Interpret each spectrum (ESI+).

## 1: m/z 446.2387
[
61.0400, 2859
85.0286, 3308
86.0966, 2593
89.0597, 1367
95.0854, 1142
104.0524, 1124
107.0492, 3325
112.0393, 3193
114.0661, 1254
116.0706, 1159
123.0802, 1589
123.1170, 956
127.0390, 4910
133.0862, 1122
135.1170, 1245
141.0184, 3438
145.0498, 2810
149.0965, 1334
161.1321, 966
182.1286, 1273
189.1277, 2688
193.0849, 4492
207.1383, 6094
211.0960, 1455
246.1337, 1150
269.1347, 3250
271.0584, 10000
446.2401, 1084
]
Small ions: 161.1321 C12H17+, 149.0965 C10H13O+, 141.0184 C6H5O4+, 135.1170 C10H15+, 133.0862 C6H13O3+, 127.0390 C6H7O3+, 123.1170 C9H15+, 123.0802 C8H11O+, 116.0706 C5H10NO2+, 114.0661 C4H8N3O+, 112.0393 C5H6NO2+, 107.0492 C7H7O+, 95.0854 C7H11+, 89.0597 C4H9O2+, 86.0966 C5H12N+, 85.0286 C4H5O2+. Ranked ion formulas (unconfirmed): C22H32N5O5+, score 0.14. Retention time: 2.3 min.

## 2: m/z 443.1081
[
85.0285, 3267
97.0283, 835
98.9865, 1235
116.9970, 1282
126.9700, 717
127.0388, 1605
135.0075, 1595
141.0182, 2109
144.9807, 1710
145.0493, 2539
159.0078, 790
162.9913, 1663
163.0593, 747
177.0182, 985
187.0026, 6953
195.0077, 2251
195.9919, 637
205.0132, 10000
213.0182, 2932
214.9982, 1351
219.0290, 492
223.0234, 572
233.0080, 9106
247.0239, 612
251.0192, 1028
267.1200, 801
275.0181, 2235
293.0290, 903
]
Small ions: 141.0182 C6H5O4+, 127.0388 C6H7O3+, 97.0283 C5H5O2+, 85.0285 C4H5O2+. Ranked ion formulas (unconfirmed): C13H25N4O9P2+, score 0.09. Retention time: 2.4 min.

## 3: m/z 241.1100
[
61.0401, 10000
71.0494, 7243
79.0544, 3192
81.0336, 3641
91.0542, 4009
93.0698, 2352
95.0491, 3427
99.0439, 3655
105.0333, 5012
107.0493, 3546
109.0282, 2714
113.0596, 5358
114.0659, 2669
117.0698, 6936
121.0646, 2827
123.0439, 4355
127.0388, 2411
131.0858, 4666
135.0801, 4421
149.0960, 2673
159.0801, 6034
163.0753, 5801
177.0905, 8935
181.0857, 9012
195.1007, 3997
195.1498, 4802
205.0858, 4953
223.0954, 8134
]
Small ions: 149.0960 C10H13O+, 135.0801 C9H11O+, 131.0858 C10H11+, 121.0646 C8H9O+, 117.0698 C9H9+, 107.0493 C7H7O+, 95.0491 C6H7O+, 93.0698 C7H9+, 91.0542 C7H7+, 81.0336 C5H5O+, 79.0544 C6H7+, 71.0494 C4H7O+. Retention time: 2.4 min.

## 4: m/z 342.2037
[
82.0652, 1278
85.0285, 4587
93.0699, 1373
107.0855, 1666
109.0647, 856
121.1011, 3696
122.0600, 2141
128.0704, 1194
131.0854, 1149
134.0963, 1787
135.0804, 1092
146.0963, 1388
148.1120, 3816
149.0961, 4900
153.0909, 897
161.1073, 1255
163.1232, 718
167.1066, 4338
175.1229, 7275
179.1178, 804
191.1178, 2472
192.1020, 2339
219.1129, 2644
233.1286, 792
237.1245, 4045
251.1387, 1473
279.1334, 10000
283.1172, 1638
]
Small ions: 163.1232 C10H15N2+, 161.1073 C10H13N2+, 149.0961 C10H13O+, 148.1120 C10H14N+, 146.0963 C10H12N+, 135.0804 C9H11O+, 134.0963 C9H12N+, 131.0854 C10H11+, 128.0704 C6H10NO2+, 122.0600 C7H8NO+, 121.1011 C9H13+, 109.0647 C7H9O+, 107.0855 C8H11+, 93.0699 C7H9+, 85.0285 C4H5O2+, 82.0652 C5H8N+. Retention time: 2.4 min.

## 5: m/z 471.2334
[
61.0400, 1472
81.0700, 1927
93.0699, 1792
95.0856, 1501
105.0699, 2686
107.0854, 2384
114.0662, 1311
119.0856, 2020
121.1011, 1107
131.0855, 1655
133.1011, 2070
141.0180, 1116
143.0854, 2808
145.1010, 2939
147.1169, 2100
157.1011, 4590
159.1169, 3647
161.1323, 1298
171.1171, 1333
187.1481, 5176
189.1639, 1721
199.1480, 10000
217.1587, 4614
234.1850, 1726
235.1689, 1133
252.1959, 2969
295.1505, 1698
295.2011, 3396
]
Mass differences fit C6H8O6 to 295.2011. Ranked ion formulas (unconfirmed): C22H35N2O9+, score 0.63. Assuming C22H35N2O9+: fragments: 295.2011 C16H27N2O3+, 295.1505 C11H23N2O7+, 252.1959 C15H26NO2+, 235.1689 C15H23O2+, 234.1850 C15H24NO+, 217.1587 C15H21O+, 199.1480 C15H19+, 189.1639 C14H21+, 187.1481 C14H19+, 171.1171 C13H15+, 161.1323 C12H17+, 159.1169 C12H15+, 157.1011 C12H13+, 147.1169 C11H15+, 145.1010 C11H13+, 143.0854 C11H11+, 141.0180 C6H5O4+, 133.1011 C10H13+, 131.0855 C10H11+, 121.1011 C9H13+, 119.0856 C9H11+, 107.0854 C8H11+, 105.0699 C8H9+, 95.0856 C7H11+, 93.0699 C7H9+, 81.0700 C6H9+. Retention time: 2.5 min.

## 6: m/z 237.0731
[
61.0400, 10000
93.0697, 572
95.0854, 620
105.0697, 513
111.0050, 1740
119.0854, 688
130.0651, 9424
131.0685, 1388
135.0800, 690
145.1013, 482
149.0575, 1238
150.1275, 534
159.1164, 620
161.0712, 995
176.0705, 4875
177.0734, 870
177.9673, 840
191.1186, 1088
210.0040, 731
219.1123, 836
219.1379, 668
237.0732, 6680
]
Ion formula probably C10H14NaO5+. Much of the strong signal is not assigned to this ion. Retention time: 2.5 min.

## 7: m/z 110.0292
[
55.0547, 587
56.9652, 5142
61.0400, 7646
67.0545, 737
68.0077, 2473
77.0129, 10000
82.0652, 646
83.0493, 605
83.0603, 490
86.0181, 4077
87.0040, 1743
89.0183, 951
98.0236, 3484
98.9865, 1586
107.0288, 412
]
No annotation. Retention time: 2.6 min.

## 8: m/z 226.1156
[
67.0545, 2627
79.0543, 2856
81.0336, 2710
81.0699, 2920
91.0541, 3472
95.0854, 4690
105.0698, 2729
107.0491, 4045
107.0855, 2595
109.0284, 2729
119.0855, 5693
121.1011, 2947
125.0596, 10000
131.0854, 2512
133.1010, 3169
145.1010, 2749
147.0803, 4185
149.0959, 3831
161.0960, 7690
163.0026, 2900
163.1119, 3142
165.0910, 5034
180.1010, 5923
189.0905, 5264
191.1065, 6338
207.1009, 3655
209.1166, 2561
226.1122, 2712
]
Ion formula probably C12H17O4+. The selected precursor is its M+1 isotope peak. Confidence 0.54. Retention time: 2.6 min.

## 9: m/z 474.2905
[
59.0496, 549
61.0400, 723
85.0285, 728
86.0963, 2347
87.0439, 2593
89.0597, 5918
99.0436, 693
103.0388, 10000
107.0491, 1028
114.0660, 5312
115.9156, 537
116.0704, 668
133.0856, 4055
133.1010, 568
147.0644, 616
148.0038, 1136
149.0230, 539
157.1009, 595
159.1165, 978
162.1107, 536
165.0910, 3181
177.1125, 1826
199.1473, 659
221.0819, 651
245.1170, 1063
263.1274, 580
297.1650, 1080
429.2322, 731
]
Ion formula probably C20H44NO11+. Confidence 0.81. Retention time: 2.7 min.
Annotated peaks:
- 59.0496 = C3H7O+
- 85.0285 = C4H5O2+
- 87.0439 = C4H7O2+
- 89.0597 = C4H9O2+
- 99.0436 = C5H7O2+
- 103.0388 = C4H7O3+
- 107.0491 = C7H7O+
- 133.0856 = C6H13O3+
- 133.1010 = C10H13+
- 147.0644 = C6H11O4+
- 149.0230 = C8H5O3+
- 157.1009 = C12H13+
- 159.1165 = C12H15+
- 165.0910 = C10H13O2+
- 177.1125 = C8H17O4+
- 199.1473 = C15H19+
- 245.1170 = C15H17O3+
- 429.2322 = C18H37O11+

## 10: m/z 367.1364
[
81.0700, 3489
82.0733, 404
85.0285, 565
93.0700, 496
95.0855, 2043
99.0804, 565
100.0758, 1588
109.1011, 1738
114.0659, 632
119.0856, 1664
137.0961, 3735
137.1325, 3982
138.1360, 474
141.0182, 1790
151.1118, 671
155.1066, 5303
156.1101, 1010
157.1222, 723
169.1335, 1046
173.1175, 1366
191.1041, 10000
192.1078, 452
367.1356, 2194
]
Ion formula probably C16H24NaO8+. This ion alone may not settle the call. Confidence 0.67. Retention time: 2.8 min.
Annotated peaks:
- 81.0700 = C6H9+
- 85.0285 = C4H5O2+
- 93.0700 = C7H9+
- 95.0855 = C7H11+
- 99.0804 = C6H11O+
- 109.1011 = C8H13+
- 119.0856 = C9H11+
- 137.0961 = C9H13O+
- 137.1325 = C10H17+
- 141.0182 = C6H5O4+
- 151.1118 = C10H15O+
- 155.1066 = C9H15O2+
- 157.1222 = C9H17O2+
- 173.1175 = C9H17O3+
- 191.1041 = C10H16NaO2+
- 367.1356 = C16H24NaO8+ (precursor)

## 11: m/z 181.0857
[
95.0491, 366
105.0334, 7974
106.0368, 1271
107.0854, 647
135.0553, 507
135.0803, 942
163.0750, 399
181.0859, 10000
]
C10H13O3+; most likely C10H12O3 as [M+H]+. No structure assigned. Confidence 0.84. Retention time: 2.8 min.
Annotated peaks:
- 95.0491 = C6H7O+
- 105.0334 = C7H5O+
- 107.0854 = C8H11+
- 135.0803 = C9H11O+
- 163.0750 = C10H11O2+
- 181.0859 = C10H13O3+ (precursor)

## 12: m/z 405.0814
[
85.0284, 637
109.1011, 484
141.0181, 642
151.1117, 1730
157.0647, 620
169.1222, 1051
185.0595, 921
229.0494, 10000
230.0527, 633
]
C19H17O10+; most likely C19H16O10 as [M+H]+. No structure assigned. Class: Organooxygen compounds. Confidence 0.95. Retention time: 2.8 min.
Annotated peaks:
- 85.0284 = C4H5O2+
- 141.0181 = C6H5O4+
- 157.0647 = C11H9O+
- 185.0595 = C12H9O2+
- 229.0494 = C13H9O4+
Ranked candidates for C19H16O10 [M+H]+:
- urolithin A 8-O-glucuronide, O=C(O)C1OC(Oc2ccc3c(c2)c(=O)oc2cc(O)ccc23)C(O)C(O)C1O 22%
- O=C(O)C1OC(Oc2ccc3c(c2)oc(=O)c2cc(O)ccc23)C(O)C(O)C1O 17%
- other 61%

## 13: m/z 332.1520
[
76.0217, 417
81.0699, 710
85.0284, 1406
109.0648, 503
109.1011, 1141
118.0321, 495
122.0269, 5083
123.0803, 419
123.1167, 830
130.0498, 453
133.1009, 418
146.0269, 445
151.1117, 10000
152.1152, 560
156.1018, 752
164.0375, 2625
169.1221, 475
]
C15H26NO5S+; most likely C15H25NO5S as [M+H]+. No structure assigned. Confidence 0.82. Retention time: 2.8 min.
Annotated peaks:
- 76.0217 = C2H6NS+
- 81.0699 = C6H9+
- 85.0284 = C4H5O2+
- 109.0648 = C7H9O+
- 109.1011 = C8H13+
- 118.0321 = C4H8NOS+
- 122.0269 = C3H8NO2S+
- 123.0803 = C8H11O+
- 123.1167 = C9H15+
- 130.0498 = C5H8NO3+
- 133.1009 = C10H13+
- 146.0269 = C5H8NO2S+
- 151.1117 = C10H15O+
- 156.1018 = C8H14NO2+
- 164.0375 = C5H10NO3S+
- 169.1221 = C10H17O2+

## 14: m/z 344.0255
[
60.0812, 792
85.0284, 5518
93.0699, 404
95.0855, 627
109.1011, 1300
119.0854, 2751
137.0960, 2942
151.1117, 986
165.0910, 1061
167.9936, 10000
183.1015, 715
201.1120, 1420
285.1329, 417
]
Ion formula probably C13H14NO6S2+. Confidence 0.67. Retention time: 2.8 min.
Annotated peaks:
- 85.0284 = C4H5O2+
- 93.0699 = C7H9+
- 95.0855 = C7H11+
- 119.0854 = C9H11+
- 165.0910 = C10H13O2+
- 167.9936 = C7H6NS2+
Ranked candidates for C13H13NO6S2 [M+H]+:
- O=C(O)C1OC(Sc2nc3ccccc3s2)C(O)C(O)C1O 47%
- other 53%

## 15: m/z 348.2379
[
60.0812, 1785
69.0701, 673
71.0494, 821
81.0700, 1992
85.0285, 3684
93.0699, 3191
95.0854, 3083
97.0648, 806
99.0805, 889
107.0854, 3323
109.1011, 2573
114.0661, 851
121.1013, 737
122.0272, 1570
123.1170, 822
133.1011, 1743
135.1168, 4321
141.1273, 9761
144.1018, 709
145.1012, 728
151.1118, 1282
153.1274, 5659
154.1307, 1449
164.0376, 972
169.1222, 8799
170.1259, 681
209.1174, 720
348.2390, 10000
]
Ion formula probably C17H34NO6+. This ion alone may not settle the call. Confidence 0.84. Retention time: 2.9 min.
Annotated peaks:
- 60.0812 = C3H10N+
- 69.0701 = C5H9+
- 71.0494 = C4H7O+
- 81.0700 = C6H9+
- 85.0285 = C4H5O2+
- 93.0699 = C7H9+
- 95.0854 = C7H11+
- 97.0648 = C6H9O+
- 99.0805 = C6H11O+
- 107.0854 = C8H11+
- 109.1011 = C8H13+
- 121.1013 = C9H13+
- 123.1170 = C9H15+
- 133.1011 = C10H13+
- 135.1168 = C10H15+
- 141.1273 = C9H17O+
- 144.1018 = C7H14NO2+
- 145.1012 = C11H13+
- 151.1118 = C10H15O+
- 153.1274 = C10H17O+
- 169.1222 = C10H17O2+
- 348.2390 = C17H34NO6+ (precursor)

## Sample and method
Organism or sample type: Homo sapiens
Instrument: Q Exactive
Preparation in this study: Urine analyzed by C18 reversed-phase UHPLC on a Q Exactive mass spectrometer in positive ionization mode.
Sample metadata: method: C18 RP-UHPLC positive mode, Q Exactive; material: urine; clinical group: type 1 diabetes
Dataset: SEED Grants - - Urine
Accession: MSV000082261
